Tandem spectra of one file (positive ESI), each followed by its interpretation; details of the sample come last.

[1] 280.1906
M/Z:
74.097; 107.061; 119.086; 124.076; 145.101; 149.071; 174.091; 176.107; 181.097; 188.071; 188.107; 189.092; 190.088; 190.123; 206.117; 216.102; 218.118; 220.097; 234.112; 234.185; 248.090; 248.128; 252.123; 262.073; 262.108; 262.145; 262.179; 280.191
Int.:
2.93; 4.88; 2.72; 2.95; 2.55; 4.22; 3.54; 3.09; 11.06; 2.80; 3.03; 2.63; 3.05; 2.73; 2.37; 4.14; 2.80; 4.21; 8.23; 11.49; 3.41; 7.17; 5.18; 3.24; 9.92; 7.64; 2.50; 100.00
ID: Best ion formula, uncertain: C16H26NO3+. Retention 165 s.

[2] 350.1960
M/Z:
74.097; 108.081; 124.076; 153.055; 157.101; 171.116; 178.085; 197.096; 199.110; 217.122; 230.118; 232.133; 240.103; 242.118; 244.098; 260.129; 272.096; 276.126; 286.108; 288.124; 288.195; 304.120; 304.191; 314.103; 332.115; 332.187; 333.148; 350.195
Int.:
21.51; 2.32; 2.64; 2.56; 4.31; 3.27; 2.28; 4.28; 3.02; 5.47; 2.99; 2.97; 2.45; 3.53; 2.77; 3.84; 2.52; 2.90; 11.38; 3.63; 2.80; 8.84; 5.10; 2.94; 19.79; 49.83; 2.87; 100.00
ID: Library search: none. No formula scored well. Losses from the precursor: H2O to 332.187, CH2O2 to 304.191. By mass alone: 157.101 C12H13+, 153.055 C8H9O3+, 124.076 C7H10NO+, 74.097 C4H12N+. Retention 161 s.

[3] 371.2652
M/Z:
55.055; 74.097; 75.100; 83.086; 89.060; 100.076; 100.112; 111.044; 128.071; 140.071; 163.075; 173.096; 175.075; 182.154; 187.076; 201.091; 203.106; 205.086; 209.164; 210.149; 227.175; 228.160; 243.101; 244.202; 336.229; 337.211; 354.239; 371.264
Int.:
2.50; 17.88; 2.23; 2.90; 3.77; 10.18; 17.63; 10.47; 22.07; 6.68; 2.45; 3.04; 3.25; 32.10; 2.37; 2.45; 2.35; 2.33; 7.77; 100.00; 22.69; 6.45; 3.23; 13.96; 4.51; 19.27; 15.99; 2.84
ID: Tentatively N'-[6-[(6-amino-6-oxohexanoyl)amino]hexyl]hexanediamide, NC(=O)CCCCC(=O)NCCCCCCNC(=O)CCCCC(N)=O or a related isomer (C18H34N4O4, [M+H]+). (p = 0.51). Retention 166 s.
Peak assignments: 74.097: C4H12N+ | 100.076: C5H10NO+ | 100.112: C6H14N+ | 111.044: C6H7O2+ | 128.071: C6H10NO2+ | 140.071: C7H10NO2+ | 182.154: C11H20NO+ loss of C7H15N3O3 | 209.164: C12H21N2O+ loss of C6H14N2O3 | 210.149: C12H20NO2+ loss of C6H15N3O2 | 227.175: C12H23N2O2+ loss of C6H12N2O2 | 228.160: C12H22NO3+ loss of C6H13N3O | 244.202: C12H26N3O2+ loss of C6H9NO2 | 336.229: C18H30N3O3+ loss of H2O + NH3 | 354.239: C18H32N3O4+ loss of NH3 | 371.264: C18H35N4O4+ precursor
Chance of each structure: N'-[6-[(6-amino-6-oxohexanoyl)amino]hexyl]hexanediamide, NC(=O)CCCCC(=O)NCCCCCCNC(=O)CCCCC(N)=O as [M+H]+ (41%) | O=C1CCCCC(=O)NC(=O)CCCCC(=O)NCCCCCCN1 as [M+NH4]+ (in silico) (3%) | none of these (56%)

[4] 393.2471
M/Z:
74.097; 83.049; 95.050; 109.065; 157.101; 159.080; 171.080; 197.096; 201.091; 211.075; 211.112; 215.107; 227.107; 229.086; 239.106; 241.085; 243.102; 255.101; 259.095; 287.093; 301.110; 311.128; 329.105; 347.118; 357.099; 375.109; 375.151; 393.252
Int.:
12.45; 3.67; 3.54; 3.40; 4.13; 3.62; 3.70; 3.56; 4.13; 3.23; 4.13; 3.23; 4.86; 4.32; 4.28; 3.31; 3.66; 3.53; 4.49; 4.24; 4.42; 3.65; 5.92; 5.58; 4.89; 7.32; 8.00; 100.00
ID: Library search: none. No formula scored well. By mass alone: 171.080 C12H11O+, 159.080 C11H11O+, 157.101 C12H13+, 109.065 C7H9O+, 95.050 C6H7O+, 83.049 C5H7O+. Retention 166 s.

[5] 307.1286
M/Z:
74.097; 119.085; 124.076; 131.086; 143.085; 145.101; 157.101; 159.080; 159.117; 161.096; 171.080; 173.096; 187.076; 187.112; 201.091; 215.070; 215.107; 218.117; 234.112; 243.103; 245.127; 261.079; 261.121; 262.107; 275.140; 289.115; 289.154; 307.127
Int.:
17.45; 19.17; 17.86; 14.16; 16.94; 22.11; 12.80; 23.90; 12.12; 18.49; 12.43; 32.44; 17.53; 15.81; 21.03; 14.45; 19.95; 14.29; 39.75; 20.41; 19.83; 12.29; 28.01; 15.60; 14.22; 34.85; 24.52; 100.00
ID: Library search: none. No formula scored well. Losses from the precursor: CH3NO to 262.107. By mass alone: 161.096 C11H13O+, 145.101 C11H13+, 143.085 C11H11+, 131.086 C10H11+, 124.076 C7H10NO+, 119.085 C9H11+. Retention 163 s.

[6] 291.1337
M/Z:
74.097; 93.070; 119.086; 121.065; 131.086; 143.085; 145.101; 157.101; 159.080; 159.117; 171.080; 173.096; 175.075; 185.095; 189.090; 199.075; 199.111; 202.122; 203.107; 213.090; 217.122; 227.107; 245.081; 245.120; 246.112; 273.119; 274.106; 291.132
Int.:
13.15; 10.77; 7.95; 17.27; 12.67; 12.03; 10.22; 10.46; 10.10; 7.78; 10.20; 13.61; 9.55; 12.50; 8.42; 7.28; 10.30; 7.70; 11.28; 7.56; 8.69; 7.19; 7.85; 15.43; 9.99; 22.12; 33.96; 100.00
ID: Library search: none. No formula scored well. Losses from the precursor: CH3NO to 246.112. By mass alone: 157.101 C12H13+, 131.086 C10H11+, 121.065 C8H9O+, 119.086 C9H11+, 93.070 C7H9+, 74.097 C4H12N+. Retention 160 s.

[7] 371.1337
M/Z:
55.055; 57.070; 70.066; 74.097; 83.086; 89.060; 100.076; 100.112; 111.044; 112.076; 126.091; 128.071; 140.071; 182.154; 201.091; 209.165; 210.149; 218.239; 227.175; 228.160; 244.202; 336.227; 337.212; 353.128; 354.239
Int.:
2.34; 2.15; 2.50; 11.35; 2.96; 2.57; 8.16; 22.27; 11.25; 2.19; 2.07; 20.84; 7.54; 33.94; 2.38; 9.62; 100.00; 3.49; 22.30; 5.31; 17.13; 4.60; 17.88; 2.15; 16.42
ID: Composition C17H23O9+; not identified further. A better scan would help confirm this. Some main peaks are unassigned, so the spectrum may be mixed. Retention 165 s.

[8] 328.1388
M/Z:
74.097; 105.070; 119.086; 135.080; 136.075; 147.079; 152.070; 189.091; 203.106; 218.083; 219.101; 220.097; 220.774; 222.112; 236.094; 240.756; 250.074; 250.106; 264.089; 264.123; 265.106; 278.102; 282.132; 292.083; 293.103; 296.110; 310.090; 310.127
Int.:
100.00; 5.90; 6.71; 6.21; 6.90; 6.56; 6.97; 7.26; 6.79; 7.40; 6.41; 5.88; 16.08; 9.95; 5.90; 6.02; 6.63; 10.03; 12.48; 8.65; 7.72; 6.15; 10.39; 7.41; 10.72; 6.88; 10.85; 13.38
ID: Likely formula C15H21NO7 ([M+H]+, ion C15H22NO7+). A better scan would help confirm this. (p = 0.81). Retention 164 s.
Peak assignments: 74.097: C4H12N+ | 105.070: C8H9+ | 119.086: C9H11+ | 135.080: C9H11O+ loss of C6H11NO6 | 136.075: C8H10NO+ loss of C7H12O6 | 152.070: C8H10NO2+ loss of C7H12O5 | 189.091: C12H13O2+ loss of C3H9NO5 | 219.101: C13H15O3+ loss of C2H7NO4 | 220.097: C12H14NO3+ loss of C3H8O4 | 264.123: C14H18NO4+ loss of CH2O2 + H2O | 278.102: C14H16NO5+ loss of CH6O2 | 293.103: C15H17O6+ loss of H2O + NH3
Chance of each structure for C15H21NO7 [M+H]+: Sesbanimide A, C=C1COC(O)(C2OCOC(C3CC(=O)NC(=O)C3)C2O)C1C (26%) | Sesbanimide D, C=C(CO)C(C)C(=O)C1OCOC(C2CC(=O)NC(=O)C2)C1O (11%) | C=C1CC(C)C(O)(C2OCOC(C3CC(=O)N=C(O)C3)C2O)O1 (7%) | CC(=CC1OC(=O)C(C)C1O)C1CNC(C(=O)O)C1CC(=O)O (4%) | none of these (52%)

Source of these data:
Source given for the study: environmental samples
Acquired on: Q Exactive
Method: LC-MS/MS positive mode, Q Exactive
Material: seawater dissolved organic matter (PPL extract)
Setting: shipboard incubation experiment
Data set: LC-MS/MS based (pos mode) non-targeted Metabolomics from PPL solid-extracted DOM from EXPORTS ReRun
